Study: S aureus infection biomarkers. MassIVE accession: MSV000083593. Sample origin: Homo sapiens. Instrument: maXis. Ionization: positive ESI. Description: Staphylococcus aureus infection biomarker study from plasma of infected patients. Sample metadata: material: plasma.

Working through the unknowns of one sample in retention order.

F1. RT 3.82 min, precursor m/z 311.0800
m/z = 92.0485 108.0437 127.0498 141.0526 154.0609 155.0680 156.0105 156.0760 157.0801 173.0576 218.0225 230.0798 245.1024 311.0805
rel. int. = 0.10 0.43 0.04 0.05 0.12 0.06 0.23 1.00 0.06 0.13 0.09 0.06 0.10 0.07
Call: [M+H]+ of C12H14N4O4S, probably Sulfadimethoxine, COc1cc(NS(=O)(=O)c2ccc(N)cc2)nc(OC)n1. Likely class: Benzene and substituted derivatives. Confidence 0.79.
Structure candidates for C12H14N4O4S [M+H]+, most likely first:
  Sulfadimethoxine, COc1cc(NS(=O)(=O)c2ccc(N)cc2)nc(OC)n1 79%
  sulphamoprine, COc1cc(OC)nc(NS(=O)(=O)c2ccc(N)cc2)n1 9%
  Sulfadoxine, COc1ncnc(NS(=O)(=O)c2ccc(N)cc2)c1OC 5%
  none of these 7%

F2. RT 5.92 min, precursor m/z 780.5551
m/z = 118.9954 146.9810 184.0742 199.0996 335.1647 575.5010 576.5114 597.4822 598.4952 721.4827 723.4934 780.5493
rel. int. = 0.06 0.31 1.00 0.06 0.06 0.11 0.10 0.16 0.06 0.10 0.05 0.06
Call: Neutral losses: C3H9N to 721.4827. Ion formula probably C42H80NNaO8P+. Likely class: Glycerophospholipids. Confidence 0.62.

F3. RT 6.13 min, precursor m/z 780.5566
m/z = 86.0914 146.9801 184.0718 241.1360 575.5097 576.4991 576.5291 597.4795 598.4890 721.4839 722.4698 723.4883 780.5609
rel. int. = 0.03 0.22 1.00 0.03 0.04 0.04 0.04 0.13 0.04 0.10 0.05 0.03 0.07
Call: Neutral losses: C3H9N to 721.4839. Ion formula probably C42H80NNaO8P+. Likely class: Glycerophospholipids. Confidence 0.62.

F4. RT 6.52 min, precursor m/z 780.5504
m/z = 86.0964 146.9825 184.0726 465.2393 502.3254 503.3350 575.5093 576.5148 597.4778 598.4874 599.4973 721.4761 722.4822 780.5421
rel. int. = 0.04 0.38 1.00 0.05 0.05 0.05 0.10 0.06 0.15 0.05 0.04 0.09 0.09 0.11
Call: Ion formula probably C42H80NNaO8P+. Likely class: Glycerophospholipids. Confidence 0.62.

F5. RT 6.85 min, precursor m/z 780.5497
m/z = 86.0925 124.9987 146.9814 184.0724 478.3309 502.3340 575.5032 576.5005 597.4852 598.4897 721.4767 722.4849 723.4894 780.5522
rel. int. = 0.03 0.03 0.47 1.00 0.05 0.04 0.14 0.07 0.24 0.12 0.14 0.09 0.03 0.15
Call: Neutral losses: C3H9N to 721.4767. Ion formula probably C42H80NNaO8P+. Likely class: Glycerophospholipids. Confidence 0.62.

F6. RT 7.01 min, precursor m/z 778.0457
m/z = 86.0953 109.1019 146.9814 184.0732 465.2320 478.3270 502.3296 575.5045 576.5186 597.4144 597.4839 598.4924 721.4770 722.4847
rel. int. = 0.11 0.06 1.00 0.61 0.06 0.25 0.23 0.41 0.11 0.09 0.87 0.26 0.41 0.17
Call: By mass alone: 109.1019 C8H13+, 86.0953 C5H12N+.

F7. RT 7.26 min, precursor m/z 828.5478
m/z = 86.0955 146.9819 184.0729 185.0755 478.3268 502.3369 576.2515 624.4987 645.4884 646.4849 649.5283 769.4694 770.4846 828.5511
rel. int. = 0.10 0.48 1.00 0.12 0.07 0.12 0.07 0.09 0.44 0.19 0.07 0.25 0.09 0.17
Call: Neutral losses: C3H9N to 769.4694. Ion formula probably C46H80NNaO8P+. Likely class: Glycerophospholipids. Confidence 0.89.

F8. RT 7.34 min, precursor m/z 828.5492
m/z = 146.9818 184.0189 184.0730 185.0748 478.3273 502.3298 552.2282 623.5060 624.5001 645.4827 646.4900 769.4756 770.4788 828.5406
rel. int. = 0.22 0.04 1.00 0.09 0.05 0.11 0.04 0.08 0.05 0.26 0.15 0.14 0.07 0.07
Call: Neutral losses: C3H9N to 769.4756. Ion formula probably C46H80NNaO8P+. Likely class: Glycerophospholipids. Confidence 0.89.

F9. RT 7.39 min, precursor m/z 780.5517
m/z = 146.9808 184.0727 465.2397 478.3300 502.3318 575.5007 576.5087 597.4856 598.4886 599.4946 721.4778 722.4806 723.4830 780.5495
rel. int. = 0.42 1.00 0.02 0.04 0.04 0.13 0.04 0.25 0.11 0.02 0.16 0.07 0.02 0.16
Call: Neutral losses: C3H9N to 721.4778. Ion formula probably C42H80NNaO8P+. Likely class: Glycerophospholipids. Confidence 0.62.

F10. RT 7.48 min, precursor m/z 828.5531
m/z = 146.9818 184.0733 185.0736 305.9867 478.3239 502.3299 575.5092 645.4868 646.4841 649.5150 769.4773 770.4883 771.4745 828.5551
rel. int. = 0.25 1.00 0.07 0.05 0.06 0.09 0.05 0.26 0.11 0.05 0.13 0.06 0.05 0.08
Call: Neutral losses: C3H9N to 769.4773. Ion formula probably C46H80NNaO8P+. Likely class: Glycerophospholipids. Confidence 0.89.

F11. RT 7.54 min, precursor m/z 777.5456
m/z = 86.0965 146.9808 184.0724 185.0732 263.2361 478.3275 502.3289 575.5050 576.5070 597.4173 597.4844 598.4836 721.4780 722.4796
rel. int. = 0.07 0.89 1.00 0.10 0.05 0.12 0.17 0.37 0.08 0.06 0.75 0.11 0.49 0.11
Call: Neutral losses: C4H8 to 721.4780, C6H12O6 to 597.4844. By mass alone: 86.0965 C5H12N+.

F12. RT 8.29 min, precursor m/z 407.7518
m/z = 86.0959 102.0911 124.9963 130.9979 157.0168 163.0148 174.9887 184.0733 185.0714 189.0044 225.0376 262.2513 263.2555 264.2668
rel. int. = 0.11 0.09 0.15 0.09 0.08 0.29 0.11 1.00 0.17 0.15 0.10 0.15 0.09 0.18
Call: By mass alone: 86.0959 C5H12N+.

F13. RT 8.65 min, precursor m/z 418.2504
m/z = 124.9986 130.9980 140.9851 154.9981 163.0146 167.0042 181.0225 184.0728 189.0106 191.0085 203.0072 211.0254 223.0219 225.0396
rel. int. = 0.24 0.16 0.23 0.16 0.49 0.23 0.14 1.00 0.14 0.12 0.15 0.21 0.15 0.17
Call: No confident match or formula.

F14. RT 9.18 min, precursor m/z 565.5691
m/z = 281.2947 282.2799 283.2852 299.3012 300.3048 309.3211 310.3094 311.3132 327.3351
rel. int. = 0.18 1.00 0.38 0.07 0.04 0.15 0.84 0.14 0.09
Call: [M+H]+ of C36H72N2O2; probably N-[2-(hexadecanoylamino)ethyl]octadecanamide, CCCCCCCCCCCCCCCCCC(=O)NCCNC(=O)CCCCCCCCCCCCCCC or a near isomer. Likely class: Fatty Acyls. Confidence 0.73.
Structure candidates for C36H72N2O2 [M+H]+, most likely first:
  N-[2-(hexadecanoylamino)ethyl]octadecanamide, CCCCCCCCCCCCCCCCCC(=O)NCCNC(=O)CCCCCCCCCCCCCCC 73%
  none of these 27%

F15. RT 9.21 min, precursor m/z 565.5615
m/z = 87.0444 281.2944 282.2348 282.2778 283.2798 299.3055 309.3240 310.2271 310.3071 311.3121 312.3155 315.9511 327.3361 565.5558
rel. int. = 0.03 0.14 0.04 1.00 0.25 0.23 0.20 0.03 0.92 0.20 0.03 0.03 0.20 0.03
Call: [M+H]+ of C36H72N2O2; probably N-[2-(hexadecanoylamino)ethyl]octadecanamide, CCCCCCCCCCCCCCCCCC(=O)NCCNC(=O)CCCCCCCCCCCCCCC or a near isomer. Likely class: Fatty Acyls. Confidence 0.73.
Structure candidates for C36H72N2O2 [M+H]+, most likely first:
  N-[2-(hexadecanoylamino)ethyl]octadecanamide, CCCCCCCCCCCCCCCCCC(=O)NCCNC(=O)CCCCCCCCCCCCCCC 73%
  none of these 27%

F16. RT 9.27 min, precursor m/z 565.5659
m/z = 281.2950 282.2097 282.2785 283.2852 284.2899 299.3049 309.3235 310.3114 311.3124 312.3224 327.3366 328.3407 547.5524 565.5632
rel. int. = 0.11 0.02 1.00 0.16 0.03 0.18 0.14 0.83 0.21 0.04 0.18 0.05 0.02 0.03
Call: [M+H]+ of C36H72N2O2; probably N-[2-(hexadecanoylamino)ethyl]octadecanamide, CCCCCCCCCCCCCCCCCC(=O)NCCNC(=O)CCCCCCCCCCCCCCC or a near isomer. Likely class: Fatty Acyls. Confidence 0.73.
Structure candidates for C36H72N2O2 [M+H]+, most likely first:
  N-[2-(hexadecanoylamino)ethyl]octadecanamide, CCCCCCCCCCCCCCCCCC(=O)NCCNC(=O)CCCCCCCCCCCCCCC 73%
  none of these 27%

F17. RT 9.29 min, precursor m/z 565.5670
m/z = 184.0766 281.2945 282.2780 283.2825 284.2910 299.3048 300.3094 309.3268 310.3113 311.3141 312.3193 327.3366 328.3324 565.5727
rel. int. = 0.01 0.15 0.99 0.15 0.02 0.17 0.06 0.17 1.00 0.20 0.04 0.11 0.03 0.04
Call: [M+H]+ of C36H72N2O2; probably N-[2-(hexadecanoylamino)ethyl]octadecanamide, CCCCCCCCCCCCCCCCCC(=O)NCCNC(=O)CCCCCCCCCCCCCCC or a near isomer. Likely class: Fatty Acyls. Confidence 0.73.
Structure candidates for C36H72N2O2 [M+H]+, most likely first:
  N-[2-(hexadecanoylamino)ethyl]octadecanamide, CCCCCCCCCCCCCCCCCC(=O)NCCNC(=O)CCCCCCCCCCCCCCC 73%
  none of these 27%

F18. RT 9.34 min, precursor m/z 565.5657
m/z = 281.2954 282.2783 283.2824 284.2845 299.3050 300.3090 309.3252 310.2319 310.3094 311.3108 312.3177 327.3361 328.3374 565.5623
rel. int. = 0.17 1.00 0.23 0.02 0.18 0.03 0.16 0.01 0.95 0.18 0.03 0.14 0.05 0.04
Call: [M+H]+ of C36H72N2O2; probably N-[2-(hexadecanoylamino)ethyl]octadecanamide, CCCCCCCCCCCCCCCCCC(=O)NCCNC(=O)CCCCCCCCCCCCCCC or a near isomer. Likely class: Fatty Acyls. Confidence 0.73.
Structure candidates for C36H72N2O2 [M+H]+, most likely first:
  N-[2-(hexadecanoylamino)ethyl]octadecanamide, CCCCCCCCCCCCCCCCCC(=O)NCCNC(=O)CCCCCCCCCCCCCCC 73%
  none of these 27%

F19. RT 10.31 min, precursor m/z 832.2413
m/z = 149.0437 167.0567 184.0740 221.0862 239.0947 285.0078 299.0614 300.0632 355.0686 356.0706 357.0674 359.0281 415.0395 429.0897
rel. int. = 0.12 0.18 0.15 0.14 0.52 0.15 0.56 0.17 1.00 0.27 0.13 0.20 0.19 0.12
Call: Reads as siloxane background ion. Confidence 0.95.

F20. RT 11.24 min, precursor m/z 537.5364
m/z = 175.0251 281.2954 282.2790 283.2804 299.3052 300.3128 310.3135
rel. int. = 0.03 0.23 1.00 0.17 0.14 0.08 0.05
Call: Tentatively N-[2-(hexadecanoylamino)ethyl]hexadecanamide, CCCCCCCCCCCCCCCC(=O)NCCNC(=O)CCCCCCCCCCCCCCC or a related isomer (C34H68N2O2, [M+H]+). Likely class: Fatty Acyls. Confidence 0.68.
Structure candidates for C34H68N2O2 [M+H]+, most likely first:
  N-[2-(hexadecanoylamino)ethyl]hexadecanamide, CCCCCCCCCCCCCCCC(=O)NCCNC(=O)CCCCCCCCCCCCCCC 68%
  none of these 32%

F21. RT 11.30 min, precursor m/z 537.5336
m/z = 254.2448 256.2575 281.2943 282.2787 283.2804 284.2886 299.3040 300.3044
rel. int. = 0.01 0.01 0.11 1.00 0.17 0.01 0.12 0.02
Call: Tentatively N-[2-(hexadecanoylamino)ethyl]hexadecanamide, CCCCCCCCCCCCCCCC(=O)NCCNC(=O)CCCCCCCCCCCCCCC or a related isomer (C34H68N2O2, [M+H]+). Likely class: Fatty Acyls. Confidence 0.68.
Structure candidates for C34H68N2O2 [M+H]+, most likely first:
  N-[2-(hexadecanoylamino)ethyl]hexadecanamide, CCCCCCCCCCCCCCCC(=O)NCCNC(=O)CCCCCCCCCCCCCCC 68%
  none of these 32%

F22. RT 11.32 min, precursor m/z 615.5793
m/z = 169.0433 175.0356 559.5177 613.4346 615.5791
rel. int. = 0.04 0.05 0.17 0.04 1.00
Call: Neutral losses: C4H8 to 559.5177. Ion formula probably C38H76N2NaO2+. This scan alone may not settle the call. Confidence 0.82.
Structure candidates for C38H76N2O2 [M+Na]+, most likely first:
  CCCCCCCCCCCCCC(=O)N(CCN(C(=O)CCCCCCCCCCCCC)C(C)(C)C)C(C)(C)C 14%
  CCCCCCCCCCCCCCCCCC(=O)NCCNC(=O)CCCCCCCCCCCCCCCCC 3%
  none of these 83%

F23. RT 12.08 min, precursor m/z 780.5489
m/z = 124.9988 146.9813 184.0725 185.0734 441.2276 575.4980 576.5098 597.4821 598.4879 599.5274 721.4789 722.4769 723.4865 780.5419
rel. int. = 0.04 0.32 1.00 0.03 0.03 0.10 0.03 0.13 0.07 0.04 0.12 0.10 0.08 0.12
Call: Neutral losses: C3H9N to 721.4789. Ion formula probably C42H80NNaO8P+. Likely class: Glycerophospholipids. Confidence 0.62.

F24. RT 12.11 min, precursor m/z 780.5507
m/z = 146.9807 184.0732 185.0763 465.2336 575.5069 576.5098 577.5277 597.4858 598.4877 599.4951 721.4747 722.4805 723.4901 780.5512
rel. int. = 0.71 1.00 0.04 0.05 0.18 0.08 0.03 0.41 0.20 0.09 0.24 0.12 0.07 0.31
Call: Neutral losses: C3H9N to 721.4747. Ion formula probably C42H80NNaO8P+. Likely class: Glycerophospholipids. Confidence 0.62.

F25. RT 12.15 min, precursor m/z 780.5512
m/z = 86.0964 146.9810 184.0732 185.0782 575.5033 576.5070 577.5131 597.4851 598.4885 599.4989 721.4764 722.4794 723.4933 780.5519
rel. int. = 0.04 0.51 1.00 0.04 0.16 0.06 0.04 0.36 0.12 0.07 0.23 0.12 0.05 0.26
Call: Neutral losses: C3H9N to 721.4764. Ion formula probably C42H80NNaO8P+. Likely class: Glycerophospholipids. Confidence 0.62.

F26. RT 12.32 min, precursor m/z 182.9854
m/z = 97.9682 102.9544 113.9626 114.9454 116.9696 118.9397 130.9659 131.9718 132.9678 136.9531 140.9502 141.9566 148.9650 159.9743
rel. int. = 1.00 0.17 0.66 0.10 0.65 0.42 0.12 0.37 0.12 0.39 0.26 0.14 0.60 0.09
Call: Reads as inorganic or metal-containing ion. Confidence 0.80.

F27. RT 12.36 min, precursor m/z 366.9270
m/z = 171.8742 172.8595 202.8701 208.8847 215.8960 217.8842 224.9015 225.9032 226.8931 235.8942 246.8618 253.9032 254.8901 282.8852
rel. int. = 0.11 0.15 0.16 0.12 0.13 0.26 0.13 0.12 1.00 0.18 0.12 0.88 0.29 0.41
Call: Reads as inorganic or metal-containing ion. Confidence 0.80.

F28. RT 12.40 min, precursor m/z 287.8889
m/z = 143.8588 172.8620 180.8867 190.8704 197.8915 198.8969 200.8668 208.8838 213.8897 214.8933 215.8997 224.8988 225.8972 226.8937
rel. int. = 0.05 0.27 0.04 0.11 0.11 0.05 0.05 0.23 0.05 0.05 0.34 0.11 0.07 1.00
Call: Reads as inorganic or metal-containing ion. Confidence 0.80.

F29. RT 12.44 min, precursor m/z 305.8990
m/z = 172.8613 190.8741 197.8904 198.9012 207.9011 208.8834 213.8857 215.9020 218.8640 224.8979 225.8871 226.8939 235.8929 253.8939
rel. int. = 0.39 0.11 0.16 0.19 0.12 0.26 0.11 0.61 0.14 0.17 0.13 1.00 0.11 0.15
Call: Reads as inorganic or metal-containing ion. Confidence 0.80.

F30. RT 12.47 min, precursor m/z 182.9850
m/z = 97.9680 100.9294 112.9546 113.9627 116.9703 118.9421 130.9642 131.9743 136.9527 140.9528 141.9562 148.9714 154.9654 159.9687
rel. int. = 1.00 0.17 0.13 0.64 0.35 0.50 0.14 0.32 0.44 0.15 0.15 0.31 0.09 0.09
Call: Reads as inorganic or metal-containing ion. Confidence 0.80.
